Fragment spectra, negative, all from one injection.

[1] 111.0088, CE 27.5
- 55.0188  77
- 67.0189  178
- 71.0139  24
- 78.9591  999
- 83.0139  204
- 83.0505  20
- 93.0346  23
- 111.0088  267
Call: C5H3O3-; most likely C5H4O3 as [M-H]-. No structure assigned. Much of the strong signal is not assigned to this ion.

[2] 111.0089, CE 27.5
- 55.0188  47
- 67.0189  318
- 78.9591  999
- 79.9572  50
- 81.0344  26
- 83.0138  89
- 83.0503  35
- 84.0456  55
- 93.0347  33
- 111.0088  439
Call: Ion formula probably C5H3O3-. This spectrum alone may not be enough to confirm it. Much of the strong signal is not assigned to this ion.

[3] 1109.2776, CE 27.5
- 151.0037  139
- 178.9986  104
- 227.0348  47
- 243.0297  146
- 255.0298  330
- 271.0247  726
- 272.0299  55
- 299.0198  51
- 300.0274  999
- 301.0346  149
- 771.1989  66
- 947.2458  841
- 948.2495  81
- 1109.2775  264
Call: C52H53O27-; most likely C52H54O27 as [M-H]-. No structure assigned. Likely class: Flavonoids. Estimated probability 0.75.
Annotated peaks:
1109.2775 = C52H53O27- precursor
947.2458 = C43H47O24-
771.1989 = C33H39O21-
300.0274 = C15H8O7-•
243.0297 = C13H7O5-
227.0348 = C13H7O4-

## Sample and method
Study organism: Adiantum capillus-veneris
Instrument: Q Exactive
Title: Reference metabolome of Adiantum capillus-veneris, several tissues, redundant spectra removed
